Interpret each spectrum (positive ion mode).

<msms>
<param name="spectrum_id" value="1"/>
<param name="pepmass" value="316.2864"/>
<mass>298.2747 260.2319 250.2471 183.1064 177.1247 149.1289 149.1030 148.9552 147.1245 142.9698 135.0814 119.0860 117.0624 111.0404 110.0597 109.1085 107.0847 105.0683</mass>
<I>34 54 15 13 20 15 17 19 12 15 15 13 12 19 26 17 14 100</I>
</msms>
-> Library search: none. No formula scored well. Low-mass fragments fit 107.0847 C8H11+. Retention time: 1.3 min. Collision energy 20.

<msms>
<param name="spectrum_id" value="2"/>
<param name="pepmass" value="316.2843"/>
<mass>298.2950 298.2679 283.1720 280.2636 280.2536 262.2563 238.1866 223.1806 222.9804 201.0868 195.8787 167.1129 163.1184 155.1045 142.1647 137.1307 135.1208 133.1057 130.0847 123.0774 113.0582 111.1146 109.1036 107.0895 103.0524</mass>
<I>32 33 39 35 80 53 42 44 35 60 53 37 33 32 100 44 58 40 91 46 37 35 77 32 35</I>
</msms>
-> Ion formula probably C18H38NO3+. This scan alone may not settle the call. Some main peaks are unassigned, so the spectrum may be mixed. Retention time: 1.3 min. Collision energy 20.

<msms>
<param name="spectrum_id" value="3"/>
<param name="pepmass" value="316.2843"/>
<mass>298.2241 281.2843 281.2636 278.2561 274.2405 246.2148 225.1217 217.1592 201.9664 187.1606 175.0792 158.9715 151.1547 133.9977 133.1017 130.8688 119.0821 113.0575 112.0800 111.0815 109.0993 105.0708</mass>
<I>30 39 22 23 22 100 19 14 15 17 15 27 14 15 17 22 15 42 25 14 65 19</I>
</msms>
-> Ion formula probably C18H38NO3+. This scan alone may not settle the call. Some main peaks are unassigned, so the spectrum may be mixed. Retention time: 1.3 min. Collision energy 20.

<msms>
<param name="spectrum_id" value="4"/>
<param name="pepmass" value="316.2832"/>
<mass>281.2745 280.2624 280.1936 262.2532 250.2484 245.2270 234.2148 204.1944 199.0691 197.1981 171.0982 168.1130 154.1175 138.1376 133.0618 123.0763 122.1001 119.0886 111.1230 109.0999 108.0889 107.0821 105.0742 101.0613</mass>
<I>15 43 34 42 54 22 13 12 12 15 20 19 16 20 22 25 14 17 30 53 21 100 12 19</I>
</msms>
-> Ion formula probably C18H38NO3+. Some main peaks are unassigned, so the spectrum may be mixed. Retention time: 1.3 min. Collision energy 20.

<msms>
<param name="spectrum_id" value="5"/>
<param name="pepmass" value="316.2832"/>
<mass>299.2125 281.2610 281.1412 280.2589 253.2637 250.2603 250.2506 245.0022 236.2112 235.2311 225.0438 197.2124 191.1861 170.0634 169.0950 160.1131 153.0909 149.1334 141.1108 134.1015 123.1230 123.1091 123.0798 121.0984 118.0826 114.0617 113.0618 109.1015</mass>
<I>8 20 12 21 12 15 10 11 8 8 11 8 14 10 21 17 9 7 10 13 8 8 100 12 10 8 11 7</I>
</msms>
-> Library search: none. Ranked ion formulas (unconfirmed): C18H38NO3+, score 0.08. Low-mass fragments fit 109.1015 C8H13+. Retention time: 1.3 min. Collision energy 20.

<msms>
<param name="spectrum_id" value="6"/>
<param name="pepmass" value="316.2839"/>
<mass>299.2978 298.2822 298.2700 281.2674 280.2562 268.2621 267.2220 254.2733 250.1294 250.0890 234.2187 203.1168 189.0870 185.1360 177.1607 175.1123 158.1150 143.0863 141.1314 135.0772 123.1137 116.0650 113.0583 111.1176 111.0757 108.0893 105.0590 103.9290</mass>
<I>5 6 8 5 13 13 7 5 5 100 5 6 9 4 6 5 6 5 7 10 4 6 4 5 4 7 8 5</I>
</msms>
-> Ion formula probably C18H38NO3+. Some main peaks are unassigned, so the spectrum may be mixed. Retention time: 1.3 min. Collision energy 20.

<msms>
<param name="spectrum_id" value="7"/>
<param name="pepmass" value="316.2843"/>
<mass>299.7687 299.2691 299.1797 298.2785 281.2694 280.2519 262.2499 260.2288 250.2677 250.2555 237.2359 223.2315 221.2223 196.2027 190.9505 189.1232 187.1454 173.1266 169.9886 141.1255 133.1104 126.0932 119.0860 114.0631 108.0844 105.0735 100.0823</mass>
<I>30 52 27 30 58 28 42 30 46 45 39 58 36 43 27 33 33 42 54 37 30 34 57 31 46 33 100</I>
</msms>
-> Ion formula probably C18H38NO3+. This scan alone may not settle the call. Some main peaks are unassigned, so the spectrum may be mixed. Retention time: 1.3 min. Collision energy 20.

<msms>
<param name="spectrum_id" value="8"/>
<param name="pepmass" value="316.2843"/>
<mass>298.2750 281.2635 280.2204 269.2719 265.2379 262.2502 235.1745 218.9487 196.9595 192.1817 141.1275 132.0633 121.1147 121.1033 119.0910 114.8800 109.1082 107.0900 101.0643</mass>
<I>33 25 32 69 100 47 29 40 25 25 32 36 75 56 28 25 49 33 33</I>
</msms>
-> Ion formula probably C18H38NO3+. Some main peaks are unassigned, so the spectrum may be mixed. Retention time: 1.3 min. Collision energy 20.

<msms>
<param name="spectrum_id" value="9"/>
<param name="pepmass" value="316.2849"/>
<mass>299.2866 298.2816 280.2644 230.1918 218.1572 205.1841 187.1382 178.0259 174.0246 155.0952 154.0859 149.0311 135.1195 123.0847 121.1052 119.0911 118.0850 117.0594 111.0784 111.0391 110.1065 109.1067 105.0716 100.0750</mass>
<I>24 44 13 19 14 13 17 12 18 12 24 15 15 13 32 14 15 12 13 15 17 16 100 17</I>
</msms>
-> Ion formula probably C18H38NO3+. This scan alone may not settle the call. Some main peaks are unassigned, so the spectrum may be mixed. Retention time: 1.3 min. Collision energy 20.

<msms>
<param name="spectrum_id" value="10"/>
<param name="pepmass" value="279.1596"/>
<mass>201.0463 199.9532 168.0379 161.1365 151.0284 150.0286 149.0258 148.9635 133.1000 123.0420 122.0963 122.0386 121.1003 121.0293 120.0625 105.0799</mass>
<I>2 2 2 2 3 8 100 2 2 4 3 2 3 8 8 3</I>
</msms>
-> Composition C16H23O4+; not identified further. This scan alone may not settle the call. Some main peaks are unassigned, so the spectrum may be mixed. Retention time: 1.3 min. Collision energy 20.

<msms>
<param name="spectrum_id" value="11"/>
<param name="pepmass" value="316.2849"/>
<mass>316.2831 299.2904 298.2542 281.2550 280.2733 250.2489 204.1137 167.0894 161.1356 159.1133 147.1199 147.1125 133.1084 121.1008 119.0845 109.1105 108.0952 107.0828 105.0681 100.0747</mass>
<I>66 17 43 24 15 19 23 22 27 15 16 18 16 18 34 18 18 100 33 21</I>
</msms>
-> Ion formula probably C18H38NO3+. This scan alone may not settle the call. Some main peaks are unassigned, so the spectrum may be mixed. Retention time: 1.3 min. Collision energy 20.

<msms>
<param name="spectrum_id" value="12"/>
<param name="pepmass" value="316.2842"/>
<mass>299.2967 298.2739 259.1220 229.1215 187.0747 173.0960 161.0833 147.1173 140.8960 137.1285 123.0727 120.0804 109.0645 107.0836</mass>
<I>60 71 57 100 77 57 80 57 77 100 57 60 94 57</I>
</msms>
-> Ion formula probably C18H38NO3+. This scan alone may not settle the call. Some main peaks are unassigned, so the spectrum may be mixed. Retention time: 1.3 min. Collision energy 20.

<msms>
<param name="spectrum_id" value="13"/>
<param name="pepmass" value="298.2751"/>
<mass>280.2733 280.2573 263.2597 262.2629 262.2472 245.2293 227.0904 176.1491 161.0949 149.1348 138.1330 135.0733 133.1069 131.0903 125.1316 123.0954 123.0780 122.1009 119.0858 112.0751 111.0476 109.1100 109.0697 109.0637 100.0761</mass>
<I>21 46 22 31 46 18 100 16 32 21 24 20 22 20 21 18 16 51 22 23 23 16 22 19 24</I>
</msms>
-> Composition C18H36NO2+; not identified further. This scan alone may not settle the call. Some main peaks are unassigned, so the spectrum may be mixed. Retention time: 1.3 min. Collision energy 20.

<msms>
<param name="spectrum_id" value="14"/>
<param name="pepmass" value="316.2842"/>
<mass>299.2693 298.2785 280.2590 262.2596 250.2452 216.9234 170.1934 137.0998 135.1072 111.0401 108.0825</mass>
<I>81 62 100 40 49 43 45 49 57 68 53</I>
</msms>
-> Ion formula probably C18H38NO3+. This scan alone may not settle the call. Some main peaks are unassigned, so the spectrum may be mixed. Retention time: 1.3 min. Collision energy 20.

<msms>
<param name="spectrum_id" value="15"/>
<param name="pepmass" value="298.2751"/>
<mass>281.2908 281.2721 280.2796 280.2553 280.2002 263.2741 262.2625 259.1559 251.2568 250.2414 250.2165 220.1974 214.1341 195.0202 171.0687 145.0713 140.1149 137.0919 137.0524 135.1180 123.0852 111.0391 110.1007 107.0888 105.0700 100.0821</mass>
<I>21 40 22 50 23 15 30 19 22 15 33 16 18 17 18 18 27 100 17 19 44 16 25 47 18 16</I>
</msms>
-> Composition C18H36NO2+; not identified further. This scan alone may not settle the call. Some main peaks are unassigned, so the spectrum may be mixed. Retention time: 1.3 min. Collision energy 20.

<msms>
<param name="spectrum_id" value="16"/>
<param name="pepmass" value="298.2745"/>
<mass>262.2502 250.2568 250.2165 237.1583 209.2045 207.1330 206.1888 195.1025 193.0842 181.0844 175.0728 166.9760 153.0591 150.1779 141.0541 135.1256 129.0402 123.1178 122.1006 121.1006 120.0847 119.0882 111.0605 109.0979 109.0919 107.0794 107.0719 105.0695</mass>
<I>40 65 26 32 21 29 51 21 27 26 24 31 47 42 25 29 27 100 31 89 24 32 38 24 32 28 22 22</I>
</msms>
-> Composition C18H36NO2+; not identified further. This scan alone may not settle the call. Some main peaks are unassigned, so the spectrum may be mixed. Retention time: 1.3 min. Collision energy 20.

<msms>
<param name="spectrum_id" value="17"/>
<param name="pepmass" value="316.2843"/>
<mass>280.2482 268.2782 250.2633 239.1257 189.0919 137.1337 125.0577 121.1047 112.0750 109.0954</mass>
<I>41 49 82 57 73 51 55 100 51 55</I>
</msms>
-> Ion formula probably C18H38NO3+. This scan alone may not settle the call. Some main peaks are unassigned, so the spectrum may be mixed. Retention time: 1.3 min. Collision energy 20.

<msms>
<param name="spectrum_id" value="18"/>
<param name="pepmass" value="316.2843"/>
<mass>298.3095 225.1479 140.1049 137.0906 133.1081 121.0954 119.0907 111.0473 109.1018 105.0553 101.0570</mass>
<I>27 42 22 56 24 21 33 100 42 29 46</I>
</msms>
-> Ion formula probably C18H38NO3+. This scan alone may not settle the call. Some main peaks are unassigned, so the spectrum may be mixed. Retention time: 1.3 min. Collision energy 20.

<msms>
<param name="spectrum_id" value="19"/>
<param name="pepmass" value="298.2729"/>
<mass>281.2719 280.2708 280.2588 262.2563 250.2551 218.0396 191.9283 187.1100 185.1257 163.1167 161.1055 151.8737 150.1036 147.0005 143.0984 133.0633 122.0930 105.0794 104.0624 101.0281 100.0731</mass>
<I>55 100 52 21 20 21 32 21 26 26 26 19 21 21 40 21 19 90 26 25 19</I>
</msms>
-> Ion formula probably C18H36NO2+. Some main peaks are unassigned, so the spectrum may be mixed. Retention time: 1.4 min. Collision energy 20.

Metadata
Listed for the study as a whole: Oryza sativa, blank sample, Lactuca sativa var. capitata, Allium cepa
Instrument: Waters Xevo G2 Q-Tof
Sample: cultivar: Shinsyu oosoba; tissue: seed; organism: Fagopyrum esculentum
Title: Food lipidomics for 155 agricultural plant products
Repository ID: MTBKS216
